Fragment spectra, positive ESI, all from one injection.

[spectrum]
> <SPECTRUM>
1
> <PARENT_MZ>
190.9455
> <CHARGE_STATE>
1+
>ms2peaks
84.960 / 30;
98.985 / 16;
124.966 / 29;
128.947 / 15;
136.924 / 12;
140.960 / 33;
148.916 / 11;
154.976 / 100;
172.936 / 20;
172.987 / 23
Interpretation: Likely inorganic or metal-containing ion. RT 14 s.

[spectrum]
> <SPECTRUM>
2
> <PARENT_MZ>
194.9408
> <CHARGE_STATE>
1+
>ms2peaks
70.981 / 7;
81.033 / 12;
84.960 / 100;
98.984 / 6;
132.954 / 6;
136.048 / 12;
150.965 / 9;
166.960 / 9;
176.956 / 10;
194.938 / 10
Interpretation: Likely inorganic or metal-containing ion. RT 26 s.

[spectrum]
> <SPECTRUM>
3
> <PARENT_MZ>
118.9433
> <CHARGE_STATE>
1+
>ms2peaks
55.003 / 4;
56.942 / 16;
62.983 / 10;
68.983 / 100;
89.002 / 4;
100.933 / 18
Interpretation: Likely inorganic or metal-containing ion. RT 14 s.

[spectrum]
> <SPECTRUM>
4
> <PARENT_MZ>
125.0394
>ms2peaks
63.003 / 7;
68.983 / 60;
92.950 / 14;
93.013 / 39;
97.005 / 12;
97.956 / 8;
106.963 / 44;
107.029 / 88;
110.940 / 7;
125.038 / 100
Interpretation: Probably not a sample metabolite as such: aluminium adduct ion, AlC2H10O4+. RT 13 s.

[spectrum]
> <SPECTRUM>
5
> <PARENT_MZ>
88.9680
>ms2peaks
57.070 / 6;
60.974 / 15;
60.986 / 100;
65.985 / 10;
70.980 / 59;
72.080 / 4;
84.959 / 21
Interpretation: Likely inorganic or metal-containing ion. RT 27 s.

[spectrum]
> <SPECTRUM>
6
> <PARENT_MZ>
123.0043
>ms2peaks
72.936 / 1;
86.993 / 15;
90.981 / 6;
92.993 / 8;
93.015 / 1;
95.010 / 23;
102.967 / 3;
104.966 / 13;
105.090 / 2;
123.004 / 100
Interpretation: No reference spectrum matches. Formula: undetermined. Neutral losses: CO to 95.010, CH2O to 92.993. RT 41 s.

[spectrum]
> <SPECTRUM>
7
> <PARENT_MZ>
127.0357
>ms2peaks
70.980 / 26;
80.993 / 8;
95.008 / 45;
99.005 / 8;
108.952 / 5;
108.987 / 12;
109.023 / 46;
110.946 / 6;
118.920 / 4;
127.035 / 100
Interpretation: Probably not a sample metabolite as such: magnesium adduct ion, MgC3H7N2O2+. A better scan would help confirm this. RT 7 s.

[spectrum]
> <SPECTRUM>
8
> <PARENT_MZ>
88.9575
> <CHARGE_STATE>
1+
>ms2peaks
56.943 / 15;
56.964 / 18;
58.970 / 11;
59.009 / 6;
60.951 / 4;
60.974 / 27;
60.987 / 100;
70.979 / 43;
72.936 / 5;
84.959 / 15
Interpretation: Likely inorganic or metal-containing ion. RT 49 s.

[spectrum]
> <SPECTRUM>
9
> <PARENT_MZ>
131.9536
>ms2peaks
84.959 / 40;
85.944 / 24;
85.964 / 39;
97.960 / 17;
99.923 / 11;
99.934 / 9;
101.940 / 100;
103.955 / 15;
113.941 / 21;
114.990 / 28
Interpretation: Likely inorganic or metal-containing ion. RT 21 s.

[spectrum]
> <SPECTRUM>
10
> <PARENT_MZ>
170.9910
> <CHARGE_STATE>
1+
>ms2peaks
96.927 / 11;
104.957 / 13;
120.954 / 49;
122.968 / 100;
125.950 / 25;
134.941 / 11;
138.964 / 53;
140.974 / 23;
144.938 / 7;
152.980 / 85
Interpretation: Likely inorganic or metal-containing ion. RT 5 s.

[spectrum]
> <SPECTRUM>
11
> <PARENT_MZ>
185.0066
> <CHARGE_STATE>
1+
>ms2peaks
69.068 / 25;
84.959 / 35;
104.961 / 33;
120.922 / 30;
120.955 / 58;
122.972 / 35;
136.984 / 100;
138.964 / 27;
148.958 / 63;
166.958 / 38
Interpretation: Likely inorganic or metal-containing ion. RT 19 s.

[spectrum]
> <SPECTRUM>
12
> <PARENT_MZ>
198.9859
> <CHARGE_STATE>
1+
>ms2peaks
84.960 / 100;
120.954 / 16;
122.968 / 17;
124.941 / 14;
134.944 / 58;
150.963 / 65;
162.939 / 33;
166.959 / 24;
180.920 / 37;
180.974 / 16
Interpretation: Likely inorganic or metal-containing ion. RT 51 s.

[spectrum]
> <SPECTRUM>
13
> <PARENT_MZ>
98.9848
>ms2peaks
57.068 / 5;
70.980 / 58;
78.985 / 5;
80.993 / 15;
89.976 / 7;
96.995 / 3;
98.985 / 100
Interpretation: Likely inorganic or metal-containing ion. A better scan would help confirm this. RT 39 s.

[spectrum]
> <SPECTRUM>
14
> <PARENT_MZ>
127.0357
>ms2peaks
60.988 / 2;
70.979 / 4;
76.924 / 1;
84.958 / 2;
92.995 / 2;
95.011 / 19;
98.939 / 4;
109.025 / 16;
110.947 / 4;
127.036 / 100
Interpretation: Probably not a sample metabolite as such: magnesium adduct ion, MgC3H7N2O2+. A better scan would help confirm this. RT 38 s.

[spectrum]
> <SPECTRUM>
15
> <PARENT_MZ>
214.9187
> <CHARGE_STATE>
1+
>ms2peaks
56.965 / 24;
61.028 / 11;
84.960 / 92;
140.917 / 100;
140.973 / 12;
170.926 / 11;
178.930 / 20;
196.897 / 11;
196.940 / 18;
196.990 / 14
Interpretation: Likely inorganic or metal-containing ion. RT 8 s.

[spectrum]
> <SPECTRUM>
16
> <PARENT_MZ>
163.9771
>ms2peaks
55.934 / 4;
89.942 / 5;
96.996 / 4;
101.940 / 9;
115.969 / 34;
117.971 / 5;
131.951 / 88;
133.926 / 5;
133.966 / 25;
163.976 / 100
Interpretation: Likely inorganic or metal-containing ion. RT 42 s.

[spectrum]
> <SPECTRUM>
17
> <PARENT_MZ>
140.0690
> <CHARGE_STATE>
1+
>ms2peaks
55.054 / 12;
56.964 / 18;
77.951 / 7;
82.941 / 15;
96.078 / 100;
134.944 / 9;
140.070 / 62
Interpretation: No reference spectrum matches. Formula: undetermined. Neutral losses: CO2 to 96.078. RT 35 s.

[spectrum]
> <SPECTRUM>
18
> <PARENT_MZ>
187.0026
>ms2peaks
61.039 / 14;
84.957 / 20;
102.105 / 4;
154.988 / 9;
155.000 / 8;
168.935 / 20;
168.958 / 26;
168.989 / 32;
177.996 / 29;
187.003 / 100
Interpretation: Likely inorganic or metal-containing ion. A better scan would help confirm this. RT 17 s.

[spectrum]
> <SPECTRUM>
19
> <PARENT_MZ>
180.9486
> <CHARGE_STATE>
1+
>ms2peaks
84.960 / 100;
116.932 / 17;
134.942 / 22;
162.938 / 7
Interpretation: Likely inorganic or metal-containing ion. RT 4 s.

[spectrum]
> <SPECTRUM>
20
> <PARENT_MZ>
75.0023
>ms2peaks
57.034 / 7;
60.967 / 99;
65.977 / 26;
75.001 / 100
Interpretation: Likely inorganic or metal-containing ion. A better scan would help confirm this. RT 12 s.

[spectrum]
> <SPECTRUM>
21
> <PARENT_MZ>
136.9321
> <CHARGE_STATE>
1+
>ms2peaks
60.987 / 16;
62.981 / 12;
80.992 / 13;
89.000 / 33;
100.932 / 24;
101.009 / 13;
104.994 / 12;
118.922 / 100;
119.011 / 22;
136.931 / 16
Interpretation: Likely inorganic or metal-containing ion. RT 18 s.

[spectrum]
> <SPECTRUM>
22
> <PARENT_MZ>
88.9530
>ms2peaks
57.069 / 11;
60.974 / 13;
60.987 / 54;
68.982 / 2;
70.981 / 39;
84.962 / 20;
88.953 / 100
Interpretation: Likely inorganic or metal-containing ion. RT 39 s.

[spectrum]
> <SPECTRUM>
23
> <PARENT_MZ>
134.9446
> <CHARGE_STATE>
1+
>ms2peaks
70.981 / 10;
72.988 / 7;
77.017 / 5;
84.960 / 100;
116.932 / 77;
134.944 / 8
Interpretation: Likely inorganic or metal-containing ion. RT 5 s.

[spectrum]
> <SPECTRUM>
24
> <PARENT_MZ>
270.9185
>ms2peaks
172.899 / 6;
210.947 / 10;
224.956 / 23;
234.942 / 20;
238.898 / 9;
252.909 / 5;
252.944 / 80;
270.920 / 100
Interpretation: Likely inorganic or metal-containing ion. RT 29 s.

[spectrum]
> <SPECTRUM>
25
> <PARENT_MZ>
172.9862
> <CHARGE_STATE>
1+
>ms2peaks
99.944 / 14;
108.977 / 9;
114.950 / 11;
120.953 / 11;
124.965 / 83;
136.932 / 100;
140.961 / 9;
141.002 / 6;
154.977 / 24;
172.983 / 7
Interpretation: Likely inorganic or metal-containing ion. RT 8 s.

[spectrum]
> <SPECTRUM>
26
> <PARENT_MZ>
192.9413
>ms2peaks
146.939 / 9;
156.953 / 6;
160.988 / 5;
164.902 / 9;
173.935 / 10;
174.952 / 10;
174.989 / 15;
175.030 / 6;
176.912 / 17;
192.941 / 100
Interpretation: Likely inorganic or metal-containing ion. RT 16 s.

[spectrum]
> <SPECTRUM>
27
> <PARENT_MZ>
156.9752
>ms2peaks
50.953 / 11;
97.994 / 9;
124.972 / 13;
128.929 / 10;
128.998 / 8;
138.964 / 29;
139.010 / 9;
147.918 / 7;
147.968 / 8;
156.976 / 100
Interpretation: Likely inorganic or metal-containing ion. RT 33 s.

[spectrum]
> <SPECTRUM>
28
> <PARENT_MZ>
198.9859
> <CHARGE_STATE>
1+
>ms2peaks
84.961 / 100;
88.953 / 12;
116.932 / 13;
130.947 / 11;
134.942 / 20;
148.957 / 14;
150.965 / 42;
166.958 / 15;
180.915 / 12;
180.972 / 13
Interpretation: Likely inorganic or metal-containing ion. RT 19 s.

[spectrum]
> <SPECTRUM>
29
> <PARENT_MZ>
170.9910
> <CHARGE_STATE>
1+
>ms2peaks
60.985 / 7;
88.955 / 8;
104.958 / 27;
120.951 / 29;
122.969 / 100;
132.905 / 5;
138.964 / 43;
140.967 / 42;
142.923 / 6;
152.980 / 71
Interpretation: Likely inorganic or metal-containing ion. RT 36 s.

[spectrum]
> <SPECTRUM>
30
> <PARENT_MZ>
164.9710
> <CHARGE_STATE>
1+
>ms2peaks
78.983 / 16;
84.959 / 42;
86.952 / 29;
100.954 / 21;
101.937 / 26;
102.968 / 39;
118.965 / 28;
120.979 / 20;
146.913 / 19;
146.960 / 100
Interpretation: Likely inorganic or metal-containing ion. RT 5 s.

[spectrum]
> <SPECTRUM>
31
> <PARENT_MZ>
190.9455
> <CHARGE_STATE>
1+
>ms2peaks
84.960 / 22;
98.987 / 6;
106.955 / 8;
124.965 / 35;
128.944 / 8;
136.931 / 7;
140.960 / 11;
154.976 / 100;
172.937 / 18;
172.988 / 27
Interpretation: Likely inorganic or metal-containing ion. RT 47 s.

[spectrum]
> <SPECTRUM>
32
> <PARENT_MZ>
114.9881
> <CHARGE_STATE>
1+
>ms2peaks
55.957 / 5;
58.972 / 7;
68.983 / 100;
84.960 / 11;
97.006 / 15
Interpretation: Likely inorganic or metal-containing ion. RT 35 s.

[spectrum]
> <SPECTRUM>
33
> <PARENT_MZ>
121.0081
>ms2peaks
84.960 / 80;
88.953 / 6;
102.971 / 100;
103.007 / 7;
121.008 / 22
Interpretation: Likely inorganic or metal-containing ion. RT 6 s.

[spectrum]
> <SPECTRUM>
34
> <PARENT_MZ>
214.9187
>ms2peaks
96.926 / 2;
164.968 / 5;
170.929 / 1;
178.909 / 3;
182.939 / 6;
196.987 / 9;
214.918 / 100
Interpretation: Likely inorganic or metal-containing ion. RT 39 s.

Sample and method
Sample origin: Mus musculus
Instrument: 6545 Q-TOF LC/MS
Study design: Bronchoalveolar lavage fluid from mice with or without induced acute respiratory distress syndrome (ARDS) was profiled by untargeted metabolomics. ARDS mice were treated with engineered extracellular vesicles carrying IL10 or IL4, compared with LPS-only and sham groups and healthy controls.
Health: ARDS model
Material: bronchoalveolar lavage fluid
Latitude and longitude as deposited: 40.00 N, 83.02 W
Extract: chloroform-methanol-water (1:3:1)
Treatment: sham (no EV treatment)
Data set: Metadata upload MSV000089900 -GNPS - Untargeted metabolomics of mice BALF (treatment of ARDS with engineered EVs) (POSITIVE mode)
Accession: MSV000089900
